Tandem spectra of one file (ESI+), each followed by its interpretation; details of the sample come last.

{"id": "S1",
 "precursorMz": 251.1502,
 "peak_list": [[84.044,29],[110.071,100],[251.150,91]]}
Ion C12H19N4O2+, likely [M+H]+ of C12H18N4O2; structure open.
Fragment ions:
84.044: C4H6NO+
110.071: C5H8N3+
251.150: C12H19N4O2+ (precursor)

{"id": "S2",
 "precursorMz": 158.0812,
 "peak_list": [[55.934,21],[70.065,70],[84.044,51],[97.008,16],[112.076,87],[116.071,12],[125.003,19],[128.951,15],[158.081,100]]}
Likely N-acetylproline, CC(=O)N1CCCC1C(=O)O (C7H11NO3, [M+H]+). Class: Carboxylic acids and derivatives.
Possible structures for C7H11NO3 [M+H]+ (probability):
N-acetylproline, CC(=O)N1CCCC1C(=O)O (0.79)
other (0.21)
Fragment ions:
70.065: C4H8N+ pyrrolinium (proline/pyrrolidine immonium)
84.044: C4H6NO+ loss of C3H6O2
112.076: C6H10NO+ loss of CH2O2
116.071: C5H10NO2+ loss of C2H2O
158.081: C7H12NO3+ (precursor)

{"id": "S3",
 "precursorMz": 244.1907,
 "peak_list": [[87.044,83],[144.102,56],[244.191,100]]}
Ion C13H26NO3+, likely [M+H]+ of C13H25NO3; structure open.
Fragment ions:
87.044: C4H7O2+
144.102: C7H14NO2+
244.191: C13H26NO3+ (precursor)

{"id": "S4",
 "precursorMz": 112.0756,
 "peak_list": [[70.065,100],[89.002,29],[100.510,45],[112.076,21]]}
Ion formula C6H10NO+; adduct and structure open.
Fragment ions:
70.065: C4H8N+ loss of C2H2O
112.076: C6H10NO+ (precursor)

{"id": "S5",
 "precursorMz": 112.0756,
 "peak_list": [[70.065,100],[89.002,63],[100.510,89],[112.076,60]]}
Ion formula C6H10NO+; adduct and structure open.

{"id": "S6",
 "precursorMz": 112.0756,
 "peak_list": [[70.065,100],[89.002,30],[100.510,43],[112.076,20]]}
Ion formula C6H10NO+; adduct and structure open.
Fragment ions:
70.065: C4H8N+ loss of C2H2O
112.076: C6H10NO+ (precursor)

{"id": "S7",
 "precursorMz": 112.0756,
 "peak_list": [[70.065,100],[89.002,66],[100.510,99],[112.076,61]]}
Ion formula C6H10NO+; adduct and structure open. Much of the strong signal is not assigned to this ion.

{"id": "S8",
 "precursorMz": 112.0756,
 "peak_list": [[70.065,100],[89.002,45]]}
Ion formula C6H10NO+; adduct and structure open.
Fragment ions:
70.065: C4H8N+ loss of C2H2O

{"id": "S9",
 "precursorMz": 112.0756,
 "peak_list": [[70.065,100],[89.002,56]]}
Ion formula C6H10NO+; adduct and structure open.
Fragment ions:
70.065: C4H8N+ loss of C2H2O

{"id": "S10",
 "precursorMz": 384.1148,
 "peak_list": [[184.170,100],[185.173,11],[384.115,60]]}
Ion formula C14H18N5O8+; adduct and structure open. This scan alone may not settle the call. Much of the strong signal is not assigned to this ion.

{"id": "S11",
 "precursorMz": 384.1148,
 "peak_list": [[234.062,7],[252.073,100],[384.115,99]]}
Tentatively S-N6-succinyladenosine, O=C(O)CC(Nc1ncnc2c1ncn2C1OC(CO)C(O)C1O)C(=O)O (C14H17N5O8, [M+H]+).
Possible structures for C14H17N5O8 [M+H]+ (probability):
S-N6-succinyladenosine, O=C(O)CC(Nc1ncnc2c1ncn2C1OC(CO)C(O)C1O)C(=O)O (0.65)
other (0.35)
Fragment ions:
234.062: C9H8N5O3+
252.073: C9H10N5O4+
384.115: C14H18N5O8+ (precursor)

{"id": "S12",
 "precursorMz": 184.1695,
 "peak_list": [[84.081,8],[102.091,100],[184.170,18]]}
Ion C11H22NO+, likely [M+H]+ of C11H21NO; structure open.
Fragment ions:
84.081: C5H10N+
102.091: C5H12NO+ loss of C6H10
184.170: C11H22NO+ (precursor)

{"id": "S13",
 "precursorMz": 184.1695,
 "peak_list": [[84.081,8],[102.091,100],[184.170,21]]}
Ion C11H22NO+, likely [M+H]+ of C11H21NO; structure open.
Fragment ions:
84.081: C5H10N+
102.091: C5H12NO+ loss of C6H10
184.170: C11H22NO+ (precursor)

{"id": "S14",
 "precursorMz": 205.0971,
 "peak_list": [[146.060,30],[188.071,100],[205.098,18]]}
Likely Tryptophan, NC(Cc1c[nH]c2ccccc12)C(=O)O (C11H12N2O2, [M+H]+). Class: Indoles and derivatives.
Possible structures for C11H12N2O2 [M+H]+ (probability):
Tryptophan, NC(Cc1c[nH]c2ccccc12)C(=O)O (0.81)
2-(1H-indol-3-ylmethylamino)acetic acid, O=C(O)CNCc1c[nH]c2ccccc12 (0.03)
other (0.16)
Fragment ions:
146.060: C9H8NO+ loss of C2H5NO
188.071: C11H10NO2+ loss of NH3
205.098: C11H13N2O2+ (precursor)

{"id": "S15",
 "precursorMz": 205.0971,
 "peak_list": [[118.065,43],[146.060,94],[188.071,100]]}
Likely Tryptophan, NC(Cc1c[nH]c2ccccc12)C(=O)O (C11H12N2O2, [M+H]+). Class: Indoles and derivatives.
Possible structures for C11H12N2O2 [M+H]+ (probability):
Tryptophan, NC(Cc1c[nH]c2ccccc12)C(=O)O (0.82)
other (0.18)
Fragment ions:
118.065: C8H8N+ from *c1c[nH]c2ccccc12
146.060: C9H8NO+ loss of C2H5NO
188.071: C11H10NO2+ loss of NH3

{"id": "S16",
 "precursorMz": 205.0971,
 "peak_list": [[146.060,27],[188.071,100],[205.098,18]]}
Likely Tryptophan, NC(Cc1c[nH]c2ccccc12)C(=O)O (C11H12N2O2, [M+H]+). Class: Indoles and derivatives.
Possible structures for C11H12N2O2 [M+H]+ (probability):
Tryptophan, NC(Cc1c[nH]c2ccccc12)C(=O)O (0.81)
2-(1H-indol-3-ylmethylamino)acetic acid, O=C(O)CNCc1c[nH]c2ccccc12 (0.03)
other (0.16)
Fragment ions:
146.060: C9H8NO+ loss of C2H5NO
188.071: C11H10NO2+ loss of NH3
205.098: C11H13N2O2+ (precursor)

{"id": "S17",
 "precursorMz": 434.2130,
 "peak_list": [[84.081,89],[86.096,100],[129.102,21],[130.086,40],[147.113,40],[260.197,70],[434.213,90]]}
Ion formula probably C18H32N3O9+.
Fragment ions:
84.081: C5H10N+
86.096: C5H12N+
129.102: C6H13N2O+
130.086: C6H12NO2+
147.113: C6H15N2O2+
260.197: C12H26N3O3+
434.213: C18H32N3O9+ (precursor)

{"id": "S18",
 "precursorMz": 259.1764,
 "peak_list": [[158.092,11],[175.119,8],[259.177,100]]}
Ion formula probably C11H23N4O3+. Class: Carboxylic acids and derivatives.
Fragment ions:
158.092: C6H12N3O2+
175.119: C6H15N4O2+ loss of C5H8O
259.177: C11H23N4O3+ (precursor)

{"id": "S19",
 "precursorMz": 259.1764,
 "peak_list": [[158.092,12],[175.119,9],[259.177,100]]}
Ion formula probably C11H23N4O3+. Class: Carboxylic acids and derivatives.
Fragment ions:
158.092: C6H12N3O2+
175.119: C6H15N4O2+ loss of C5H8O
259.177: C11H23N4O3+ (precursor)

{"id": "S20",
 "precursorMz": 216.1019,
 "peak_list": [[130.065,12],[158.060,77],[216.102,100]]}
Ion C13H14NO2+, likely [M+H]+ of C13H13NO2; structure open.
Fragment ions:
130.065: C9H8N+ loss of C4H6O2
158.060: C10H8NO+ loss of C3H6O
216.102: C13H14NO2+ (precursor)

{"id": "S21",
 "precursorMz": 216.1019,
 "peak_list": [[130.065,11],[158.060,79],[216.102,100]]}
Ion C13H14NO2+, likely [M+H]+ of C13H13NO2; structure open.
Fragment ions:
130.065: C9H8N+ loss of C4H6O2
158.060: C10H8NO+ loss of C3H6O
216.102: C13H14NO2+ (precursor)

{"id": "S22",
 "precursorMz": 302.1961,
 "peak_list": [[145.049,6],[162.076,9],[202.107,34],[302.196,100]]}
Likely CC1(C)CC(O)CC(C)(C)N1CCOC(=O)CCC(=O)O (C15H27NO5, [M+H]+).
Possible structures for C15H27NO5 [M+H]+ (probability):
CC1(C)CC(O)CC(C)(C)N1CCOC(=O)CCC(=O)O (0.73)
other (0.27)
Fragment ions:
145.049: C6H9O4+ from *CCOC(=O)CCC(=O)O
162.076: C6H12NO4+
202.107: C9H16NO4+
302.196: C15H28NO5+ (precursor)
